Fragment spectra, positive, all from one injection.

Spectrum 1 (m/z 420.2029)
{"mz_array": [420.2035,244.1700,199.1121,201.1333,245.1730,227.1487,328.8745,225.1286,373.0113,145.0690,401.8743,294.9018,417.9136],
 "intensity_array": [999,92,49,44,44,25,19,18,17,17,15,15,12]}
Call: Likely formula C22H29NO7 ([M+H]+, ion C22H30NO7+). RT 2.2 min.
Peak formulas, by exact mass: 199.1121 C14H15O+; 225.1286 C16H17O+; 244.1700 C16H22NO+; 420.2035 C22H30NO7+ precursor
Ranked candidates for C22H29NO7 [M+H]+: O=C(O)C1OC(Oc2ccc3c(c2)C24CCCCC2C(C3)NCC4)C(O)C(O)C1O: 0.44; O=C(O)C1OC(Oc2ccc3c(c2)C24CCNC(CC2)CC4CC3)C(O)C(O)C1O: 0.22; something else: 0.34

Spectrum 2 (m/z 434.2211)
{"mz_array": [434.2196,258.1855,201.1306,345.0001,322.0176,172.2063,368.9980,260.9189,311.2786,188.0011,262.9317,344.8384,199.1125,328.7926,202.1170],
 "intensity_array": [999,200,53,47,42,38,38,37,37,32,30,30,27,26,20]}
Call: Tentatively dextrorphan O-glucuronide, CN1CCC23CCCCC2C1Cc1ccc(OC2OC(C(=O)O)C(O)C(O)C2O)cc13 or a related isomer (C23H31NO7, [M+H]+). RT 2.2 min.

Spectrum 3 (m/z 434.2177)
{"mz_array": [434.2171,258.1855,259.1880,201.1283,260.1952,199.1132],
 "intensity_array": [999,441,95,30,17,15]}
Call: Tentatively dextrorphan O-glucuronide, CN1CCC23CCCCC2C1Cc1ccc(OC2OC(C(=O)O)C(O)C(O)C2O)cc13 or a related isomer (C23H31NO7, [M+H]+). Class: Morphinans. RT 2.2 min.
Peak formulas, by exact mass: 201.1283 C14H17O+; 258.1855 C17H24NO+; 434.2171 C23H32NO7+ precursor
Ranked candidates for C23H31NO7 [M+H]+: dextrorphan O-glucuronide, CN1CCC23CCCCC2C1Cc1ccc(OC2OC(C(=O)O)C(O)C(O)C2O)cc13: 0.66; C[N+]1(C2OC(C(=O)[O-])C(O)C(O)C2O)CCC23CCCCC2C1Cc1ccc(O)cc13 (in silico): 0.03; something else: 0.31

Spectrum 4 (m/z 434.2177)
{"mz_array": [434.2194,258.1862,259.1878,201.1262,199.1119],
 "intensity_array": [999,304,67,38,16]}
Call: Tentatively dextrorphan O-glucuronide, CN1CCC23CCCCC2C1Cc1ccc(OC2OC(C(=O)O)C(O)C(O)C2O)cc13 or a related isomer (C23H31NO7, [M+H]+). Class: Morphinans. RT 2.2 min.
Peak formulas, by exact mass: 199.1119 C14H15O+; 201.1262 C14H17O+; 258.1862 C17H24NO+; 434.2194 C23H32NO7+ precursor
Ranked candidates for C23H31NO7 [M+H]+: dextrorphan O-glucuronide, CN1CCC23CCCCC2C1Cc1ccc(OC2OC(C(=O)O)C(O)C(O)C2O)cc13: 0.67; C[N+]1(C2OC(C(=O)[O-])C(O)C(O)C2O)CCC23CCCCC2C1Cc1ccc(O)cc13 (in silico): 0.03; something else: 0.30

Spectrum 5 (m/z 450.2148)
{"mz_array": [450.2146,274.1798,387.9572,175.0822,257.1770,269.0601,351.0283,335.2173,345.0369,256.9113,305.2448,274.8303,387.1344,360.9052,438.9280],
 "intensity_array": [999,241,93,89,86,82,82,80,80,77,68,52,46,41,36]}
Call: Ion formula probably C23H32NO8+. A better scan would help confirm this. RT 2.3 min.

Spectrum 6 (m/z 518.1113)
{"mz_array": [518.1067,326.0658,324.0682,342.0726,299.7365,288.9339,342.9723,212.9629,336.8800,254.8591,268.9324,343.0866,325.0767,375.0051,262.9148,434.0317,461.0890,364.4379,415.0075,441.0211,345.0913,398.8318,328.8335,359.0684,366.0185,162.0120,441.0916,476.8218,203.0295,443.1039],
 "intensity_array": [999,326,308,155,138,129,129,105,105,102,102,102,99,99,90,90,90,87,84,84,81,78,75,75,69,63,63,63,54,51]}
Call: Likely formula C24H21ClFN3O7 ([M+H]+, ion C24H22ClFN3O7+). A better scan would help confirm this. RT 2.8 min.
Peak formulas, by exact mass: 434.0317 C22H10ClFN3O4+ (C2H12O3 lost); 461.0890 C22H19ClFN2O6+ (C2H3NO lost); 518.1067 C24H22ClFN3O7+ precursor
Ranked candidates for C24H21ClFN3O7 [M+H]+: 1-hydroxymidazolam beta-glucuronide, O=C(O)C1OC(OCc2ncc3n2-c2ccc(Cl)cc2C(c2ccccc2F)=NC3)C(O)C(O)C1O: 0.32; 4-hydroxymidazolam beta-glucuronide, Cc1ncc2n1-c1ccc(Cl)cc1C(c1ccccc1F)=NC2OC1OC(C(=O)O)C(O)C(O)C1O: 0.10; O=C(O)C1OC(OCc2cnc3n2-c2ccc(Cl)cc2C(c2ccccc2F)=NC3)C(O)C(O)C1O: 0.06; something else: 0.52

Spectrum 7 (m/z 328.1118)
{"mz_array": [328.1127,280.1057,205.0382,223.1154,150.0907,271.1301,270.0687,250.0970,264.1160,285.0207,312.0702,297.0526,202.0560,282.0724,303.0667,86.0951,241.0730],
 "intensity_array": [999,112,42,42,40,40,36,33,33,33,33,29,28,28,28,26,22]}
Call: Neutral losses: C2H6O to 282.0724, CH4S to 280.1057. Formula candidates: C17H18N3O2S+ 0.65. The first would be C17H17N3O2S as [M+H]+. Under C17H18N3O2S+: peaks explained: 282.0724 C15H12N3OS+, 280.1057 C16H14N3O2+, 270.0687 C14H12N3OS+, 250.0970 C15H12N3O+, 150.0907 C9H12NO+, 86.0951 C5H12N+. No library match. RT 3.0 min.

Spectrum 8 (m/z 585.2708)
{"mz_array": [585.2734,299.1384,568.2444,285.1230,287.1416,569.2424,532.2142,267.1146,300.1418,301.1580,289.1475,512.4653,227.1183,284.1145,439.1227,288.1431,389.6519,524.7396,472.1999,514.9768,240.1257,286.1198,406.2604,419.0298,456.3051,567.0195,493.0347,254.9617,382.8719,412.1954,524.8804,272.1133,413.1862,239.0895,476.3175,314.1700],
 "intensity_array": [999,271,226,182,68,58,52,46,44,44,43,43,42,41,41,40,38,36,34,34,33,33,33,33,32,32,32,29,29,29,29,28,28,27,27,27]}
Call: Ion formula probably C33H37N4O6+. Class: Tetrapyrroles and derivatives. RT 3.4 min.
Peak formulas, by exact mass: 227.1183 C14H15N2O+; 239.0895 C12H15O5+; 272.1133 C12H18NO6+; 284.1145 C13H18NO6+; 285.1230 C16H17N2O3+; 288.1431 C13H22NO6+; 314.1700 C14H24N3O5+; 439.1227 C27H19O6+; 472.1999 C31H26N3O2+; 568.2444 C33H34N3O6+ (NH3 lost); 569.2424 C32H33N4O6+ (CH4 lost); 585.2734 C33H37N4O6+ precursor
Ranked candidates for C33H36N4O6 [M+H]+: C=CC1=C(C)C(=O)NC1=Cc1[nH]c(Cc2[nH]c(C=C3NC(=O)C(C)=C3C=C)c(C)c2CCC(=O)O)c(CCC(=O)O)c1C: 0.11; something else: 0.89

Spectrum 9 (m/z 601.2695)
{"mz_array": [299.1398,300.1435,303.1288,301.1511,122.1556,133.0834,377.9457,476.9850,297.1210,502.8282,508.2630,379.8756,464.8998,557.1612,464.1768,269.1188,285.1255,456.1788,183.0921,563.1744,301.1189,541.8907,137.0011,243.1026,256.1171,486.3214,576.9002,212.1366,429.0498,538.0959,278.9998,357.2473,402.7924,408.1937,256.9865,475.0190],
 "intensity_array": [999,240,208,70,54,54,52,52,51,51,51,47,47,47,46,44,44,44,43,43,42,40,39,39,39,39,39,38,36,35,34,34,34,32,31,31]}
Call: Ion formula probably C33H37N4O7+. A better scan would help confirm this. RT 3.6 min.
Peak formulas, by exact mass: 183.0921 C12H11N2+; 269.1188 C17H17O3+; 303.1288 C11H19N4O6+; 464.1768 C25H26N3O6+; 508.2630 C32H34N3O3+ (CH3NO4 lost)

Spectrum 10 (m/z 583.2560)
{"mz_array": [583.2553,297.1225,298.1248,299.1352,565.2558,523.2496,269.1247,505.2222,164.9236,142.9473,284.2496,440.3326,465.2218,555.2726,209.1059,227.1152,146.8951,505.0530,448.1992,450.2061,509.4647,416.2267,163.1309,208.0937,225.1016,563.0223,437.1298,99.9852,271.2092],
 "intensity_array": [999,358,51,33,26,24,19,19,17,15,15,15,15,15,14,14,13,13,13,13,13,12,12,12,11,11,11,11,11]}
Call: Ion formula probably C33H35N4O6+. RT 3.7 min.
Peak formulas, by exact mass: 269.1247 C11H17N4O4+; 299.1352 C12H19N4O5+; 505.2222 C31H29N4O3+ (C2H6O3 lost); 583.2553 C33H35N4O6+ precursor
Ranked candidates for C33H34N4O6 [M+H]+: C=CC1=C(C)C(=O)NC1=Cc1[nH]c(Cc2[nH]c3c(c2CCC(=O)O)C(C)C2=C(C=C)C(=O)NC2=C3)c(CCC(=O)O)c1C: 0.10; COc1cn2c(c(Cc3c4n(cc(OC)c3=O)-c3c(ccnc3CC(C)C)C4O)c1=O)C(=O)c1ccnc(CC(C)C)c1-2 (in silico): 0.04; something else: 0.86

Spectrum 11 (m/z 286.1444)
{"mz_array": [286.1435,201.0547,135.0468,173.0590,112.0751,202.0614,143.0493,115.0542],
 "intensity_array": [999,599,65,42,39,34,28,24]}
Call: Composition C17H20NO3+; not identified further. Class: Benzodioxoles. A better scan would help confirm this. RT 3.9 min.
Peak formulas, by exact mass: 112.0751 C6H10NO+; 115.0542 C9H7+; 143.0493 C10H7O+; 173.0590 C11H9O2+; 201.0547 C12H9O3+ (C5H11N lost); 286.1435 C17H20NO3+ precursor

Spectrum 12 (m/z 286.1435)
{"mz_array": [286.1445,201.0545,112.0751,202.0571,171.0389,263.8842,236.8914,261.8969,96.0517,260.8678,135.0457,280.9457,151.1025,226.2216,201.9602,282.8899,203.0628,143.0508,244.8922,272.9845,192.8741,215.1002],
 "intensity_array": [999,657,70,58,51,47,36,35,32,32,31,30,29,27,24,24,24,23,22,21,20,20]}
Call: [M+H]+ of C17H19NO3; best candidate, uncertain: Piperine, O=C(C=CC=Cc1ccc2c(c1)OCO2)N1CCCCC1. Class: Benzodioxoles. RT 3.9 min.
Peak formulas, by exact mass: 112.0751 C6H10NO+; 135.0457 C8H7O2+; 201.0545 C12H9O3+ (C5H11N lost); 286.1445 C17H20NO3+ precursor
Ranked candidates for C17H19NO3 [M+H]+: Piperine, O=C(C=CC=Cc1ccc2c(c1)OCO2)N1CCCCC1: 0.51; O=C(C=CC=CC1=CC2=CCOC2=CO1)N1CCCCC1: 0.05; CCC(CC)=NC(=O)C=CC=Cc1ccc2c(c1)OCO2: 0.03; something else: 0.41

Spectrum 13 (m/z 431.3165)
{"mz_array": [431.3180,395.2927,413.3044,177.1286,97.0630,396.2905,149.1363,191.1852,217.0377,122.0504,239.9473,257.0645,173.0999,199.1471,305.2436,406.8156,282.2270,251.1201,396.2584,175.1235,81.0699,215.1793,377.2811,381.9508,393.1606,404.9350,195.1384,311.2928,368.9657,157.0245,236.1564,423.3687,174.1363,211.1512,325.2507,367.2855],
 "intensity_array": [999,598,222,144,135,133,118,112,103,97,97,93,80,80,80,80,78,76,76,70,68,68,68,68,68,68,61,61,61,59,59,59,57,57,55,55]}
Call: Ion formula probably C27H43O4+. RT 4.4 min.

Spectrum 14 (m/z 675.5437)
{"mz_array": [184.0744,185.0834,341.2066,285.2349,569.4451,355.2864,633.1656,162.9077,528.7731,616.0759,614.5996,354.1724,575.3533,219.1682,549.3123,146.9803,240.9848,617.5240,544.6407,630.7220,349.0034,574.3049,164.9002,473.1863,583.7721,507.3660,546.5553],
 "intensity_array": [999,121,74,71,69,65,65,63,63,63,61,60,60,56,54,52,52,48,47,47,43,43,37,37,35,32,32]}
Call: Likely formula C37H75N2O6P ([M+H]+, ion C37H76N2O6P+). RT 5.0 min.
Peak formulas, by exact mass: 219.1682 C10H23N2O3+; 617.5240 C36H74O5P+ (CH2N2O lost)

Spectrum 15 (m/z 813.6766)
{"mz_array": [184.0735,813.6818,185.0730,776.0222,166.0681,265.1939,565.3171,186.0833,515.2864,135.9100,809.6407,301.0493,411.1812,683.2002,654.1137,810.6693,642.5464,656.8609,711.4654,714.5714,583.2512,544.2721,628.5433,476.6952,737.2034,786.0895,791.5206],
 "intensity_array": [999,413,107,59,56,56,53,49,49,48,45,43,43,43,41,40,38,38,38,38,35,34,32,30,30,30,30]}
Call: Likely the lipid SM 42:2;O2 (C47H93N2O6P, [M+H]+). A better scan would help confirm this. RT 5.0 min.

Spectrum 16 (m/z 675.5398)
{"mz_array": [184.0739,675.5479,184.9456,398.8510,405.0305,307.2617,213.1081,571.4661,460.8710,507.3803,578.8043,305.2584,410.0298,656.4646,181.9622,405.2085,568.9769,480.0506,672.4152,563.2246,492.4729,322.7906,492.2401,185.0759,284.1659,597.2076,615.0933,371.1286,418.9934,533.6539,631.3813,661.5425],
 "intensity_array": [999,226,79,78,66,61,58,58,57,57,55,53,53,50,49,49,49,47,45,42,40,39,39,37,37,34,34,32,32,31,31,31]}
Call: Likely formula C37H75N2O6P ([M+H]+, ion C37H76N2O6P+). Class: Sphingolipids. RT 5.0 min.
Peak formulas, by exact mass: 507.3803 C27H56O6P+; 675.5479 C37H76N2O6P+ precursor

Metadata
Organism or sample type: Homo sapiens
MS platform: maXis
Preparation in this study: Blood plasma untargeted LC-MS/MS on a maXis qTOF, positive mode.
Material: blood plasma
Treatment: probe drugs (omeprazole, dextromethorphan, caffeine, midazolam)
Clinical group: after antibiotics
Method: LC-MS/MS positive mode maXis
Time: 240 min after dosing
Data set: INN - Drug Metabolism Blood
